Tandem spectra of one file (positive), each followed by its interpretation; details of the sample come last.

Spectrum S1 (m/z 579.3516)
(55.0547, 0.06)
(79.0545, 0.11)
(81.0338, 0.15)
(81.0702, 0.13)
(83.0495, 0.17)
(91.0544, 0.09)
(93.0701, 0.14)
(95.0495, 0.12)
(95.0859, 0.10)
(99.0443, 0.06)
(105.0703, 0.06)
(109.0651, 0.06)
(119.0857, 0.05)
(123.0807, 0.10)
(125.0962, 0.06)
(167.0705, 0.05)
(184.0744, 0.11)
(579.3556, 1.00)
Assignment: Tentative formulas, best first: C32H51O9+, score 0.70. Under C32H51O9+: main product ions: 167.0705 C9H11O3+, 123.0807 C8H11O+, 119.0857 C9H11+, 109.0651 C7H9O+, 105.0703 C8H9+, 99.0443 C5H7O2+, 95.0859 C7H11+, 95.0495 C6H7O+, 93.0701 C7H9+, 91.0544 C7H7+, 83.0495 C5H7O+, 81.0702 C6H9+, 81.0338 C5H5O+, 79.0545 C6H7+, 55.0547 C4H7+. RT 245 s.

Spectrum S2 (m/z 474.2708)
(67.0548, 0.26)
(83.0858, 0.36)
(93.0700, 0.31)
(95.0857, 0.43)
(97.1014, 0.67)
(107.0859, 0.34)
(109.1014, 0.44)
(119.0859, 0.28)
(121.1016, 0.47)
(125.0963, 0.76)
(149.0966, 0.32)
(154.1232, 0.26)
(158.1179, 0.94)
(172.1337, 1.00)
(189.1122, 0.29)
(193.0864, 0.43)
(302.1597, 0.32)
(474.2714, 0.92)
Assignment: Tentative formulas, best first: C23H40NO9+, score 0.51. Under C23H40NO9+: assigned ions: 302.1597 C14H24NO6+, 193.0864 C11H13O3+, 189.1122 C9H17O4+, 172.1337 C9H18NO2+, 158.1179 C8H16NO2+, 154.1232 C9H16NO+, 149.0966 C10H13O+, 119.0859 C9H11+, 109.1014 C8H13+, 107.0859 C8H11+, 97.1014 C7H13+, 95.0857 C7H11+, 93.0700 C7H9+, 83.0858 C6H11+, 67.0548 C5H7+. RT 246 s.

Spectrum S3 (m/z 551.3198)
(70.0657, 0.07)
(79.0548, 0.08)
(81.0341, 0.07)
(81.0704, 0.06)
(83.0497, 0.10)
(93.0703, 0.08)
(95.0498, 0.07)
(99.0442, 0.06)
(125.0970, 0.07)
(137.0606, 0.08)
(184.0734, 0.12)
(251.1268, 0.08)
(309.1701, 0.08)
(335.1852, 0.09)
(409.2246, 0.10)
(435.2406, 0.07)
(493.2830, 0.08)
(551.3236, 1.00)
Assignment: Small ions: 137.0606 C8H9O2+, 99.0442 C5H7O2+, 95.0498 C6H7O+, 93.0703 C7H9+, 83.0497 C5H7O+, 81.0704 C6H9+, 81.0341 C5H5O+, 79.0548 C6H7+, 70.0657 C4H8N+. Often a marker: 70.0657 (proline immonium); isomers are possible. RT 247 s.

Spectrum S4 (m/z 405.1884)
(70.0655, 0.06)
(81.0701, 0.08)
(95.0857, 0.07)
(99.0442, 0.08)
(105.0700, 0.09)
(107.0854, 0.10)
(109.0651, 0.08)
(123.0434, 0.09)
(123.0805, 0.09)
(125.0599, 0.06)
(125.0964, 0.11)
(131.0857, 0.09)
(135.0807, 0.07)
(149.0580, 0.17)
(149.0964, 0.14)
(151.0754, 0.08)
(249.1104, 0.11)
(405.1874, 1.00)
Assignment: Small ions: 149.0964 C10H13O+, 135.0807 C9H11O+, 131.0857 C10H11+, 125.0599 C7H9O2+, 123.0805 C8H11O+, 109.0651 C7H9O+, 107.0854 C8H11+, 105.0700 C8H9+, 99.0442 C5H7O2+, 95.0857 C7H11+, 81.0701 C6H9+, 70.0655 C4H8N+. Often a marker: 70.0655 (proline immonium); isomers are possible. RT 247 s.

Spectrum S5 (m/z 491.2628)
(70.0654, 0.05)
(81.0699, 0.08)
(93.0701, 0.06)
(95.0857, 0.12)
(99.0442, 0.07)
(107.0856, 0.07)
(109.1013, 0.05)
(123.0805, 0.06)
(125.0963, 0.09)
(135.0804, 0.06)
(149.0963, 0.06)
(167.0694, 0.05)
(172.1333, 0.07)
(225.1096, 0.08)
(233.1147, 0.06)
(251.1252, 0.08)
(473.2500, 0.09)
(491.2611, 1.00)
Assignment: Small ions: 149.0963 C10H13O+, 123.0805 C8H11O+, 109.1013 C8H13+, 107.0856 C8H11+, 99.0442 C5H7O2+, 95.0857 C7H11+, 93.0701 C7H9+, 81.0699 C6H9+, 70.0654 C4H8N+. Often a marker: 70.0654 (proline immonium); isomers are possible. RT 247 s.

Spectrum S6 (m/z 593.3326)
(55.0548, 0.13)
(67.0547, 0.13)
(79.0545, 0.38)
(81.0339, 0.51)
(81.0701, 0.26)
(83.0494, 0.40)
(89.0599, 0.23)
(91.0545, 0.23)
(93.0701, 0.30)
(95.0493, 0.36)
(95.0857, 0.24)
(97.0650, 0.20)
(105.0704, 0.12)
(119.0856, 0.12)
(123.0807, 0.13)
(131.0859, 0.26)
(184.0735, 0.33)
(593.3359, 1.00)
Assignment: Small ions: 131.0859 C10H11+, 123.0807 C8H11O+, 119.0856 C9H11+, 105.0704 C8H9+, 97.0650 C6H9O+, 95.0857 C7H11+, 95.0493 C6H7O+, 93.0701 C7H9+, 91.0545 C7H7+, 89.0599 C4H9O2+, 83.0494 C5H7O+, 81.0701 C6H9+, 81.0339 C5H5O+, 79.0545 C6H7+, 67.0547 C5H7+, 55.0548 C4H7+. Often a marker: 91.0545 (benzyl or tropylium), 89.0599 (polyethylene glycol unit); isomers are possible. RT 247 s.

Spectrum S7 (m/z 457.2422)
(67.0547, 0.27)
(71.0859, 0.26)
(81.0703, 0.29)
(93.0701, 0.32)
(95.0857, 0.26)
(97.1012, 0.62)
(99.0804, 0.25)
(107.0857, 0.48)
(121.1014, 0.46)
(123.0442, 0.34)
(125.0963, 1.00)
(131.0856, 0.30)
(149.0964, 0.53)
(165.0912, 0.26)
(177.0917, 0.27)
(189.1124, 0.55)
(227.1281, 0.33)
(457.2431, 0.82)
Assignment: Small ions: 149.0964 C10H13O+, 131.0856 C10H11+, 123.0442 C7H7O2+, 107.0857 C8H11+, 97.1012 C7H13+, 95.0857 C7H11+, 93.0701 C7H9+, 81.0703 C6H9+, 71.0859 C5H11+, 67.0547 C5H7+. RT 248 s.

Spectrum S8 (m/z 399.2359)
(55.0548, 0.09) "C4H7+"
(81.0701, 0.18) "C6H9+"
(83.0857, 0.10) "C6H11+"
(93.0702, 0.09) "C7H9+"
(97.1013, 0.24) "C7H13+"
(107.0856, 0.12) "C8H11+"
(109.0649, 0.15) "C7H9O+"
(111.0443, 0.11) "C6H7O2+"
(125.0962, 0.35)
(127.0756, 0.13) "C7H11O2+"
(137.0599, 0.43) "C8H9O2+"
(155.0705, 0.15) "C8H11O3+"
(173.0811, 0.16) "C8H13O4+"
(183.0999, 0.12) "C8H16NaO3+"
(189.1124, 0.25) "C9H17O4+"
(227.1280, 0.13) "C12H19O4+"
(239.1254, 0.11) "C11H20NaO4+"
(399.2381, 1.00) "precursor"
Assignment: Ion formula probably C19H36NaO7+. (p = 0.63). RT 248 s.

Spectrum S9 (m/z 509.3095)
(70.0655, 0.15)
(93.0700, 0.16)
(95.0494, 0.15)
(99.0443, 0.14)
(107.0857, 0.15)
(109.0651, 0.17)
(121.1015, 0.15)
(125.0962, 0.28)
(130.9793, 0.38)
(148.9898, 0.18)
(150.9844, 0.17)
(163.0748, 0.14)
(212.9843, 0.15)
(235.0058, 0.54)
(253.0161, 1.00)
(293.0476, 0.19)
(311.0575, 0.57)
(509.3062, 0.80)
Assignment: Small ions: 109.0651 C7H9O+, 107.0857 C8H11+, 99.0443 C5H7O2+, 95.0494 C6H7O+, 93.0700 C7H9+, 70.0655 C4H8N+. RT 248 s.

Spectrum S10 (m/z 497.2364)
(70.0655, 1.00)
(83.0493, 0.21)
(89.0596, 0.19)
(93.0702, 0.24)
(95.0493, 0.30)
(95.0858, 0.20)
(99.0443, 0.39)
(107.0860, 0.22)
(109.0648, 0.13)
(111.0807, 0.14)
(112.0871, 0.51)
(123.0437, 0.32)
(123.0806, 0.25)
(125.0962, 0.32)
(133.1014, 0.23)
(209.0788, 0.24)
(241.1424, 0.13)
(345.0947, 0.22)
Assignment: Small ions: 123.0806 C8H11O+, 112.0871 C5H10N3+, 111.0807 C7H11O+, 109.0648 C7H9O+, 107.0860 C8H11+, 99.0443 C5H7O2+, 95.0858 C7H11+, 95.0493 C6H7O+, 93.0702 C7H9+, 89.0596 C4H9O2+, 83.0493 C5H7O+, 70.0655 C4H8N+. Often a marker: 89.0596 (polyethylene glycol unit), 70.0655 (proline immonium); isomers are possible. RT 249 s.

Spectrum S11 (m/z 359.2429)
(55.0548, 0.54) "C4H7+"
(67.0546, 0.17) "C5H7+"
(69.0339, 0.07) "C4H5O+"
(69.0703, 0.13) "C5H9+"
(79.0545, 0.42) "C6H7+"
(81.0702, 0.22) "C6H9+"
(83.0495, 0.07) "C5H7O+"
(83.0858, 0.36) "C6H11+"
(86.0967, 0.06)
(97.1013, 1.00) "C7H13+"
(107.0857, 0.40) "C8H11+"
(125.0963, 0.99)
(143.1069, 0.23) "C8H15O2+"
(184.0736, 0.25) "C9H12O4+•"
(199.1331, 0.12) "C11H19O3+"
(217.1435, 0.08) "C11H21O4+"
(290.2117, 0.07)
(359.2444, 0.22) "precursor"
Assignment: Ion formula probably C19H35O6+. This ion alone may not settle the call. (p = 0.62). RT 249 s.

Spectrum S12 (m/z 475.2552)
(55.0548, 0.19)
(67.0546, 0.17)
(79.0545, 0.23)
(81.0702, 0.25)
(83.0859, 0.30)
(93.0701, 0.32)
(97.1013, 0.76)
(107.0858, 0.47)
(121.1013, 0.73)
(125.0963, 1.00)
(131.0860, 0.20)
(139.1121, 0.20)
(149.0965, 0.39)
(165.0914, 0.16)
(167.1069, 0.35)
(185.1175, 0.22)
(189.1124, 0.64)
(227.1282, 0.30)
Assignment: Small ions: 149.0965 C10H13O+, 139.1121 C9H15O+, 131.0860 C10H11+, 107.0858 C8H11+, 97.1013 C7H13+, 93.0701 C7H9+, 83.0859 C6H11+, 81.0702 C6H9+, 79.0545 C6H7+, 67.0546 C5H7+, 55.0548 C4H7+. Tentative formulas, best first: C23H39O10+, score 0.38. RT 249 s.

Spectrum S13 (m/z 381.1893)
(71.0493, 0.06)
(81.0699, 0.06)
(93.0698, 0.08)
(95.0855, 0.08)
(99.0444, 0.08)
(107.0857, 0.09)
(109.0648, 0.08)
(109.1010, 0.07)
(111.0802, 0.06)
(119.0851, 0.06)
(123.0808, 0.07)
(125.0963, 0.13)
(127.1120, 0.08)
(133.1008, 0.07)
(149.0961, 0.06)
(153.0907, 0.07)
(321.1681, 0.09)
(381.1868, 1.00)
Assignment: Precursor loses C2H4O2 to 321.1681. Small ions: 127.1120 C8H15O+, 123.0808 C8H11O+, 119.0851 C9H11+, 109.1010 C8H13+, 109.0648 C7H9O+, 107.0857 C8H11+, 99.0444 C5H7O2+, 95.0855 C7H11+, 93.0698 C7H9+, 81.0699 C6H9+, 71.0493 C4H7O+. RT 249 s.

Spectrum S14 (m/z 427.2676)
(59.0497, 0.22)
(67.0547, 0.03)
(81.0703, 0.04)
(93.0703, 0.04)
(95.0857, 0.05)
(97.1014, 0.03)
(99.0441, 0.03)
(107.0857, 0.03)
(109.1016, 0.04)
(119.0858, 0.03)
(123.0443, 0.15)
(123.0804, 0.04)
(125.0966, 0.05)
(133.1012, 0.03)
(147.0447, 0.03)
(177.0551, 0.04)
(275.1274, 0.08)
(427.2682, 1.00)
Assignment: Small ions: 123.0443 C7H7O2+, 119.0858 C9H11+, 109.1016 C8H13+, 107.0857 C8H11+, 99.0441 C5H7O2+, 97.1014 C7H13+, 95.0857 C7H11+, 93.0703 C7H9+, 81.0703 C6H9+, 67.0547 C5H7+, 59.0497 C3H7O+. Tentative formulas, best first: C23H39O7+, score 0.24. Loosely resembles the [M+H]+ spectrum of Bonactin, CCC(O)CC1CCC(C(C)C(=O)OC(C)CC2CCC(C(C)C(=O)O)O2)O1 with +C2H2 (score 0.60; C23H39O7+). RT 251 s.

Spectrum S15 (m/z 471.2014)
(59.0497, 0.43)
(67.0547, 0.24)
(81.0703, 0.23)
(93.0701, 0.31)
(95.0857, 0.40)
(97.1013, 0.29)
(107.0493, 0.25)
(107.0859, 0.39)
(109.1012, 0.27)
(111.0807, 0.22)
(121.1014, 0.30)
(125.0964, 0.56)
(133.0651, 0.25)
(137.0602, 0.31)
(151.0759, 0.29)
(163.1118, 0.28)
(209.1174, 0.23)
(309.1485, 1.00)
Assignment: Precursor loses C6H10O5 to 309.1485. Small ions: 151.0759 C9H11O2+, 111.0807 C7H11O+, 109.1012 C8H13+, 107.0859 C8H11+, 107.0493 C7H7O+, 97.1013 C7H13+, 95.0857 C7H11+, 93.0701 C7H9+, 81.0703 C6H9+, 67.0547 C5H7+, 59.0497 C3H7O+. RT 251 s.

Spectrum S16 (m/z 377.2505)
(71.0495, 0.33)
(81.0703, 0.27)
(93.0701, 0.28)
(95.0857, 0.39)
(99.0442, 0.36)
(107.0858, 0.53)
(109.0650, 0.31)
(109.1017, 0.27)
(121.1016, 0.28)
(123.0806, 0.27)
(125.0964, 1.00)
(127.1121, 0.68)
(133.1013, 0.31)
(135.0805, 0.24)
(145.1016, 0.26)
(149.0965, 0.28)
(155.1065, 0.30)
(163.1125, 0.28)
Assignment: Small ions: 163.1125 C11H15O+, 149.0965 C10H13O+, 145.1016 C11H13+, 135.0805 C9H11O+, 127.1121 C8H15O+, 123.0806 C8H11O+, 109.1017 C8H13+, 109.0650 C7H9O+, 107.0858 C8H11+, 99.0442 C5H7O2+, 95.0857 C7H11+, 93.0701 C7H9+, 81.0703 C6H9+, 71.0495 C4H7O+. RT 251 s.

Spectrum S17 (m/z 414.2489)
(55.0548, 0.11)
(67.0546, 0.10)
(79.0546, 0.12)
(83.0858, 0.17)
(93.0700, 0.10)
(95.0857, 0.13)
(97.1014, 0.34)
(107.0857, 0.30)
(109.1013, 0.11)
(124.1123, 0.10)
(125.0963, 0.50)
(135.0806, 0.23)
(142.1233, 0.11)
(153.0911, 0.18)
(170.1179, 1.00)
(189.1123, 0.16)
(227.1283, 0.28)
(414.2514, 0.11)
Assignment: Tentative formulas, best first: C21H36NO7+, score 0.86. Under C21H36NO7+: assigned ions: 227.1283 C12H19O4+, 189.1123 C9H17O4+, 170.1179 C9H16NO2+, 153.0911 C9H13O2+, 135.0806 C9H11O+, 109.1013 C8H13+, 107.0857 C8H11+, 97.1014 C7H13+, 95.0857 C7H11+, 93.0700 C7H9+, 83.0858 C6H11+, 79.0546 C6H7+, 67.0546 C5H7+, 55.0548 C4H7+. RT 251 s.

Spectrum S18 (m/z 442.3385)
(57.0341, 0.06) "C3H5O+"
(59.0497, 1.00) "C3H7O+"
(67.0546, 0.05) "C5H7+"
(83.0858, 0.05) "C6H11+"
(93.0699, 0.07) "C7H9+"
(95.0858, 0.06) "C7H11+"
(97.1015, 0.07) "C7H13+"
(99.0443, 0.06) "C5H7O2+"
(99.0806, 0.05) "C6H11O+"
(107.0857, 0.08) "C8H11+"
(117.0911, 0.35) "C6H13O2+"
(123.0443, 0.09) "C7H7O2+"
(125.0964, 0.13)
(135.0809, 0.08) "C9H11O+"
(153.0914, 0.13) "C9H13O2+"
(165.0913, 0.08) "C10H13O2+"
(175.1331, 0.11) "C9H19O3+"
(397.1640, 0.05)
Assignment: [M+NH4]+ of C21H44O8; best candidate, uncertain: PPG (7), CC(O)COC(C)COC(C)COC(C)COC(C)COC(C)COC(C)CO. Class: Organooxygen compounds. (p = 0.68). RT 252 s.
Ranked candidates for C21H44O8 [M+NH4]+: PPG (7), CC(O)COC(C)COC(C)COC(C)COC(C)COC(C)COC(C)CO, p=0.68; CC(O)COCC(C)OCC(C)OCC(C)OCC(C)OCC(C)OCC(C)O, p=0.05; something else, p=0.27

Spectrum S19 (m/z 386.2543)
(81.0701, 0.21) "C6H9+"
(86.0602, 0.27)
(87.0441, 0.16) "C4H7O2+"
(93.0702, 0.13) "C7H9+"
(95.0856, 0.19) "C7H11+"
(107.0856, 0.18) "C8H11+"
(109.1011, 0.13) "C8H13+"
(121.1012, 0.14)
(125.0963, 0.17)
(130.1229, 0.13)
(137.0599, 0.26) "C8H9O2+"
(138.1281, 0.19)
(167.0711, 0.14) "C9H11O3+"
(198.1491, 1.00) "C11H20NO2+"
(216.1599, 0.85) "C11H22NO3+"
(351.2157, 0.15) "C20H31O5+ (loss of H2O + NH3)"
(368.2450, 0.25) "C20H34NO5+ (loss of H2O)"
(386.2563, 0.61) "precursor"
Assignment: Composition C20H36NO6+; not identified further. This scan alone may not settle the call. (p = 0.94). RT 252 s.

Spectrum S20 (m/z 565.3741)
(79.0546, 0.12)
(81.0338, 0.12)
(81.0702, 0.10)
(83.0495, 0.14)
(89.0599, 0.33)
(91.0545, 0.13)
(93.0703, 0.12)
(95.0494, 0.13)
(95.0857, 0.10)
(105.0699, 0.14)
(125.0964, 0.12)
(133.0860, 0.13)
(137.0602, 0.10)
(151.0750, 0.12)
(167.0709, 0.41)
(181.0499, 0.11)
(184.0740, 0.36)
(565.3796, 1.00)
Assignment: Small ions: 167.0709 C9H11O3+, 105.0699 C8H9+, 95.0857 C7H11+, 95.0494 C6H7O+, 93.0703 C7H9+, 91.0545 C7H7+, 89.0599 C4H9O2+, 83.0495 C5H7O+, 81.0702 C6H9+, 81.0338 C5H5O+, 79.0546 C6H7+. Often a marker: 91.0545 (benzyl or tropylium), 89.0599 (polyethylene glycol unit); isomers are possible. RT 252 s.

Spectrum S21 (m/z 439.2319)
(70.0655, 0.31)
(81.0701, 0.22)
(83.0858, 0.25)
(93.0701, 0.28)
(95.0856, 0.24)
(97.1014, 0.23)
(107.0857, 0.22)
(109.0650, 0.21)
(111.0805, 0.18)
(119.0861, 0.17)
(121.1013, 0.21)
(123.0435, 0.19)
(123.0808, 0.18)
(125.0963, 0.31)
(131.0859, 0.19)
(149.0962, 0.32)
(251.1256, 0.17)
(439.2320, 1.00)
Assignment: Small ions: 149.0962 C10H13O+, 131.0859 C10H11+, 123.0808 C8H11O+, 119.0861 C9H11+, 111.0805 C7H11O+, 109.0650 C7H9O+, 107.0857 C8H11+, 97.1014 C7H13+, 95.0856 C7H11+, 93.0701 C7H9+, 83.0858 C6H11+, 81.0701 C6H9+, 70.0655 C4H8N+. Often a marker: 70.0655 (proline immonium); isomers are possible. RT 253 s.

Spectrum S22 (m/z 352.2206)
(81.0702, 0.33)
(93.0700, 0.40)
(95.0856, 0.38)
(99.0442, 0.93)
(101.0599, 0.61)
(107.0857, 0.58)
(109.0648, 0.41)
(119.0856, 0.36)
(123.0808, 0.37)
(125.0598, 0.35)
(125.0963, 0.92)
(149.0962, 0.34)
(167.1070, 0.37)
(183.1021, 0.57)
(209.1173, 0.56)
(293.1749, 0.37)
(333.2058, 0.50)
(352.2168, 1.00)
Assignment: Small ions: 149.0962 C10H13O+, 125.0598 C7H9O2+, 123.0808 C8H11O+, 119.0856 C9H11+, 109.0648 C7H9O+, 107.0857 C8H11+, 101.0599 C5H9O2+, 99.0442 C5H7O2+, 95.0856 C7H11+, 93.0700 C7H9+, 81.0702 C6H9+. RT 253 s.

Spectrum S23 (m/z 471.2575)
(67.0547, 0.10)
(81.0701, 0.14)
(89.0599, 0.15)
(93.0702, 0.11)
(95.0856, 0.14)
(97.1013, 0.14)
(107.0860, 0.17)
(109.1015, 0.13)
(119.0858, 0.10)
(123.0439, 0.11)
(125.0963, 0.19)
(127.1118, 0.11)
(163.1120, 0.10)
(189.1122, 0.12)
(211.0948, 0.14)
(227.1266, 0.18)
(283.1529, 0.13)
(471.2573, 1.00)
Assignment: Small ions: 163.1120 C11H15O+, 127.1118 C8H15O+, 119.0858 C9H11+, 109.1015 C8H13+, 107.0860 C8H11+, 97.1013 C7H13+, 95.0856 C7H11+, 93.0702 C7H9+, 89.0599 C4H9O2+, 81.0701 C6H9+, 67.0547 C5H7+. Often a marker: 89.0599 (polyethylene glycol unit); isomers are possible. Tentative formulas, best first: C22H40NaO9+, score 0.12. RT 254 s.

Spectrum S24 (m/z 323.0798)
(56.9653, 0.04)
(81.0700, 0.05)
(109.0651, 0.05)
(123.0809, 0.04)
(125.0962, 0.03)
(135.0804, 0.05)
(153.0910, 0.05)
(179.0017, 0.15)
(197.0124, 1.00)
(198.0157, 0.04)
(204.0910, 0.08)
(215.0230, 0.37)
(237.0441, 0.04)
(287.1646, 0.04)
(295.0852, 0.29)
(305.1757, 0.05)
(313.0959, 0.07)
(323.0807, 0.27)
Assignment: Reads as metal adduct ion. This scan alone may not settle the call. (p = 0.69). RT 254 s.

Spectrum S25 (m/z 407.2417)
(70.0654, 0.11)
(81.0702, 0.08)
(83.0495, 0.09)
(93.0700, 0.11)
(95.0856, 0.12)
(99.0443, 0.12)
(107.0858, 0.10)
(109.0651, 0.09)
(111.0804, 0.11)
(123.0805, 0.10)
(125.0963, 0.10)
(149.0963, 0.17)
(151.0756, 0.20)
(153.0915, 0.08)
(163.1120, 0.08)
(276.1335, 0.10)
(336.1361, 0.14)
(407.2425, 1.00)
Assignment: Small ions: 163.1120 C11H15O+, 149.0963 C10H13O+, 123.0805 C8H11O+, 109.0651 C7H9O+, 107.0858 C8H11+, 99.0443 C5H7O2+, 95.0856 C7H11+, 93.0700 C7H9+, 83.0495 C5H7O+, 81.0702 C6H9+, 70.0654 C4H8N+. Often a marker: 70.0654 (proline immonium); isomers are possible. RT 255 s.

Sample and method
Mass spectrometer: Q Exactive
Sample: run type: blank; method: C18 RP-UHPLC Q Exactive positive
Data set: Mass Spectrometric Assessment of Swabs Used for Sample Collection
